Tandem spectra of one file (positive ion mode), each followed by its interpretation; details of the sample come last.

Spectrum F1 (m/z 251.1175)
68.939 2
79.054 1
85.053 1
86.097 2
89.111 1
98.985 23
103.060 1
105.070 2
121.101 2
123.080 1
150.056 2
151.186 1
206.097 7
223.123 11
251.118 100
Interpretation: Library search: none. No formula scored well. Mass differences fit CO to 223.123, CH3NO to 206.097. Low-mass fragments fit 86.097 C5H12N+, 79.054 C6H7+. RT = 670 s

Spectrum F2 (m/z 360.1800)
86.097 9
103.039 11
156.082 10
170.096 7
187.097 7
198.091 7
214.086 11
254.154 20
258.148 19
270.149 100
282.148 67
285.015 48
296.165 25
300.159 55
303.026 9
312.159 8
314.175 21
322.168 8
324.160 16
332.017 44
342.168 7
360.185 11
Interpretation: Likely formula C20H25NO5 ([M+H]+, ion C20H26NO5+). RT = 670 s

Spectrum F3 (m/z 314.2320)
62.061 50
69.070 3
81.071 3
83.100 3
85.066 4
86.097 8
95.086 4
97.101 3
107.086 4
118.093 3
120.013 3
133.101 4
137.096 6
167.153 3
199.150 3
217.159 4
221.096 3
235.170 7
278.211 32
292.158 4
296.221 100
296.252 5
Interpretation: Ion formula C17H32NO4+; adduct and structure open. RT = 680 s

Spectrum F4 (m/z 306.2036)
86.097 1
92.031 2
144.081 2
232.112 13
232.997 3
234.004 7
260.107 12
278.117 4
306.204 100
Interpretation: Ion formula C16H29NNaO3+; adduct and structure open. Another ion of the same compound would help confirm this. RT = 678 s

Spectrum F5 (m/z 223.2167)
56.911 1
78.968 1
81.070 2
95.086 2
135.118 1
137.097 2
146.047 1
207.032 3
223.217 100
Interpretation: Ion formula probably C14H27N2+. RT = 675 s

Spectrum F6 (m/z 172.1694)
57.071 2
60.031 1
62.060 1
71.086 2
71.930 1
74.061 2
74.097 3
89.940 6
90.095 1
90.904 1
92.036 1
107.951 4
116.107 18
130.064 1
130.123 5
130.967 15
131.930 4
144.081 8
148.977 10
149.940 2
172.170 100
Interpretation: Likely formula C10H21NO ([M+H]+, ion C10H22NO+). RT = 675 s

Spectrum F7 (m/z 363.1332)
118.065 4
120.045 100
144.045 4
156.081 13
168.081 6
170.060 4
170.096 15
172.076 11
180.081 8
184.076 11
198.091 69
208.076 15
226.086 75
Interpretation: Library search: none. Candidate ion formulas, none certain: C13H23N4O6S+, score 0.26. Low-mass fragments fit 170.096 C12H12N+, 156.081 C11H10N+. RT = 663 s

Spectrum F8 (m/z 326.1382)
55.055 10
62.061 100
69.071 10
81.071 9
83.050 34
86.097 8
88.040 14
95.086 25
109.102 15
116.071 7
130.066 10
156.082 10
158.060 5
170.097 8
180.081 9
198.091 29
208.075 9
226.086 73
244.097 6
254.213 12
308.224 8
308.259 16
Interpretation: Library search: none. Candidate ion formulas, none certain: C19H20NO4+, score 0.88. Assuming C19H20NO4+: peaks explained: 244.097 C14H14NO3+, 226.086 C14H12NO2+, 198.091 C13H12NO+, 180.081 C13H10N+, 170.097 C12H12N+, 158.060 C10H8NO+, 156.082 C11H10N+, 130.066 C9H8N+, 116.071 C5H10NO2+, 109.102 C8H13+, 95.086 C7H11+, 88.040 C3H6NO2+, 86.097 C5H12N+, 83.050 C5H7O+, 81.071 C6H9+, 69.071 C5H9+, 62.061 C2H8NO+, 55.055 C4H7+. RT = 675 s

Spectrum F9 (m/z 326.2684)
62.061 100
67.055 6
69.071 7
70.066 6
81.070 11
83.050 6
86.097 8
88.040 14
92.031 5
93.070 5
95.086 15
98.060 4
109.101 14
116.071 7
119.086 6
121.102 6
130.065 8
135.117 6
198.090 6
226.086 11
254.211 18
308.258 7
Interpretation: Tentatively the lipid NAE 17:2;O (C19H35NO3, [M+H]+). RT = 676 s.
Assigned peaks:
- 62.061: C2H8NO+
- 67.055: C5H7+
- 69.071: C5H9+
- 70.066: C4H8N+
- 81.070: C6H9+
- 83.050: C5H7O+
- 86.097: C5H12N+
- 88.040: C3H6NO2+
- 93.070: C7H9+
- 95.086: C7H11+
- 98.060: C5H8NO+
- 109.101: C8H13+
- 116.071: C5H10NO2+
- 119.086: C9H11+
- 121.102: C9H13+
- 130.065: C9H8N+
- 135.117: C10H15+

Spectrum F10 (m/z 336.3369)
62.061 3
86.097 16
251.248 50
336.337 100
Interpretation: Ion formula probably C21H42N3+. RT = 660 s.
Structure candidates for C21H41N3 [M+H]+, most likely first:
- 1-[8-(azetidin-1-yl)-5-pyrrolidin-1-ylnonan-2-yl]piperidine, CC(CCC(CCC(C)N1CCC1)N1CCCC1)N1CCCCC1 (0.20)
- CC1CN(C(CCC(C)N2CCC2)CCC(C)N2CC(C)(C)C2)C1 (0.10)
- CC(CN1CCCCC1)C(C)N1CCC(C2CCN(C)CC2)CC1 (0.07)
- CC(C)N1CC(CC(C)N2CCC(CC(C)N3CCCCC3)C2)C1 (0.06)
- CC(CC1CCN(C(C)CC2CCN2C(C)C)C1)N1CCCCC1 (0.04)
- something else (0.53)
Assigned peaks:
- 86.097: C5H12N+
- 251.248: C16H31N2+ loss of C5H11N
- 336.337: C21H42N3+ precursor

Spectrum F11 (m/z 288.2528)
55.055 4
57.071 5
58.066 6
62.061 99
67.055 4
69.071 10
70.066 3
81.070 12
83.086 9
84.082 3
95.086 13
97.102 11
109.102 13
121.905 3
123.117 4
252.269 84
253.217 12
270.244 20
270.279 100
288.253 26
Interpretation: Likely formula C16H33NO3 ([M+H]+, ion C16H34NO3+). RT = 676 s.
Structure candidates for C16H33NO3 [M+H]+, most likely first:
- 3-hydroxy-N-(2-hydroxyethyl)tetradecanamide, CCCCCCCCCCCC(O)CC(=O)NCCO (in silico) (0.13)
- something else (0.87)
Assigned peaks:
- 55.055: C4H7+
- 57.071: C4H9+
- 58.066: C3H8N+
- 62.061: C2H8NO+
- 69.071: C5H9+
- 81.070: C6H9+
- 83.086: C6H11+
- 95.086: C7H11+
- 97.102: C7H13+
- 109.102: C8H13+
- 253.217: C16H29O2+ loss of H2O + NH3
- 270.244: C16H32NO2+ loss of H2O
- 288.253: C16H34NO3+ precursor

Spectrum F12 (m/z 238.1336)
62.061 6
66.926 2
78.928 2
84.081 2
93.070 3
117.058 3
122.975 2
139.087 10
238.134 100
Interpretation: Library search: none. No formula scored well. Low-mass fragments fit 93.070 C7H9+, 84.081 C5H10N+, 62.061 C2H8NO+. RT = 681 s

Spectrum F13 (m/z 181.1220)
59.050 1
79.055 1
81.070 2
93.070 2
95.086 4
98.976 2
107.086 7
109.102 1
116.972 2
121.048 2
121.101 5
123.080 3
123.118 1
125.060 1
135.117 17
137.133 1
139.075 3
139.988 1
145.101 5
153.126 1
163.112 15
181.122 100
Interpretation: Likely Dihydroactinidiolide, CC1(C)CCCC2(C)OC(=O)C=C12 or a close isomer (C11H16O2, [M+H]+). RT = 664 s.
Structure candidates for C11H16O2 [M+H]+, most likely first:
- Dihydroactinidiolide, CC1(C)CCCC2(C)OC(=O)C=C12 (0.41)
- something else (0.59)
Assigned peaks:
- 59.050: C3H7O+
- 79.055: C6H7+
- 81.070: C6H9+
- 93.070: C7H9+ loss of C4H8O2
- 95.086: C7H11+ loss of C4H6O2
- 107.086: C8H11+ loss of C3H6O2
- 109.102: C8H13+ loss of C3H4O2
- 121.101: C9H13+ loss of C2H4O2
- 123.080: C8H11O+ loss of C3H6O
- 123.118: C9H15+ loss of C2H2O2
- 125.060: C7H9O2+ loss of C4H8
- 135.117: C10H15+ loss of CH2O2
- 137.133: C10H17+ loss of CO2
- 139.075: C8H11O2+ loss of C3H6
- 145.101: C11H13+ loss of 2 H2O
- 163.112: C11H15O+ loss of H2O
- 181.122: C11H17O2+ precursor

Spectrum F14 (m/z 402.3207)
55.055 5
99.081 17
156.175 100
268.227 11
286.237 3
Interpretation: Ion formula probably C22H44NO5+. RT = 672 s.
Assigned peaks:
- 55.055: C4H7+
- 99.081: C6H11O+
- 156.175: C10H22N+

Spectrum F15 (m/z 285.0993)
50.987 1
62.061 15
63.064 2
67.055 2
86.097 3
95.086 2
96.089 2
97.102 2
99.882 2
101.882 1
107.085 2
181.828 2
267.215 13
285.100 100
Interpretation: Ion formula C17H14N2NaO+; adduct and structure open. Another ion of the same compound would help confirm this. RT = 679 s

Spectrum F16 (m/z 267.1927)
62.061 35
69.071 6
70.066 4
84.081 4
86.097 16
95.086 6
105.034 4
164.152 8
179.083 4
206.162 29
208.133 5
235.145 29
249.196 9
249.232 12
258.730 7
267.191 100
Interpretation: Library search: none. No formula scored well. Low-mass fragments fit 86.097 C5H12N+, 69.071 C5H9+, 62.061 C2H8NO+. RT = 666 s

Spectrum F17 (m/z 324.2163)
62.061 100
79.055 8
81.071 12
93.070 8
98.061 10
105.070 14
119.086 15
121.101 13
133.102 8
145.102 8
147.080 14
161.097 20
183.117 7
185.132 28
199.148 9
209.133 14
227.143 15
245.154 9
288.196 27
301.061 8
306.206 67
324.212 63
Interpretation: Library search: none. No formula scored well. Mass differences fit H2O to 306.206, 2 H2O to 288.196. Low-mass fragments fit 147.080 C10H11O+, 145.102 C11H13+, 133.102 C10H13+, 121.101 C9H13+, 119.086 C9H11+, 105.070 C8H9+, 98.061 C5H8NO+, 93.070 C7H9+, 81.071 C6H9+, 79.055 C6H7+, 62.061 C2H8NO+. RT = 670 s

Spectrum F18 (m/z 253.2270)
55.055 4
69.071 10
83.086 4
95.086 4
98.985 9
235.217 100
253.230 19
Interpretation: Likely formula C15H28N2O ([M+H]+, ion C15H29N2O+). RT = 659 s.
Assigned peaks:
- 55.055: C4H7+
- 69.071: C5H9+
- 95.086: C7H11+
- 235.217: C15H27N2+ loss of H2O
- 253.230: C15H29N2O+ precursor

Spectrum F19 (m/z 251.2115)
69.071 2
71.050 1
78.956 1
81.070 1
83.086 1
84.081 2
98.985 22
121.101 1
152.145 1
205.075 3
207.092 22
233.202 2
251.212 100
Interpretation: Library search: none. No formula scored well. Low-mass fragments fit 121.101 C9H13+, 84.081 C5H10N+, 83.086 C6H11+, 81.070 C6H9+. RT = 661 s

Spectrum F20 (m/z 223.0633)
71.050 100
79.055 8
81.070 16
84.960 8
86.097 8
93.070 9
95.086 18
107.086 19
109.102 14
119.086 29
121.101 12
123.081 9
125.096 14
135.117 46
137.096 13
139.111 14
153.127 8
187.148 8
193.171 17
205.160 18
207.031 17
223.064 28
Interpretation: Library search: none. No formula scored well. Low-mass fragments fit 125.096 C8H13O+, 119.086 C9H11+, 107.086 C8H11+, 95.086 C7H11+, 93.070 C7H9+, 81.070 C6H9+, 79.055 C6H7+, 71.050 C4H7O+. RT = 669 s

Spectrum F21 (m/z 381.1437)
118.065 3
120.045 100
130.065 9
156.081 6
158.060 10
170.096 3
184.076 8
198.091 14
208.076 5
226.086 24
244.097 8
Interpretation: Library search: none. No formula scored well. Low-mass fragments fit 158.060 C10H8NO+, 156.081 C11H10N+, 130.065 C9H8N+. RT = 663 s

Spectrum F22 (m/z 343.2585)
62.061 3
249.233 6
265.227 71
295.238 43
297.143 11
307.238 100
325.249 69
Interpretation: Ion formula probably C18H35N2O4+. RT = 681 s.
Assigned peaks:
- 249.233: C16H29N2+ loss of C2H6O4
- 265.227: C16H29N2O+ loss of C2H6O3
- 295.238: C17H31N2O2+ loss of CH4O2
- 325.249: C18H33N2O3+ loss of H2O

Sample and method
Species: Caenorhabditis elegans
Instrument: Q Exactive HF
Study design: Comparative metabolomics of C. elegans mutants lacking lysosome-related organelles (glo-1) or carboxylesterases (cest genes) against wild type, to find which modular ascarosides and glucosides depend on them. Worm body (endo) and spent medium (exo) extracts were analysed.
Method: MS2 acquisition: top5
Genotype: wild type (N2)
Material: spent medium (exo-metabolome)
Data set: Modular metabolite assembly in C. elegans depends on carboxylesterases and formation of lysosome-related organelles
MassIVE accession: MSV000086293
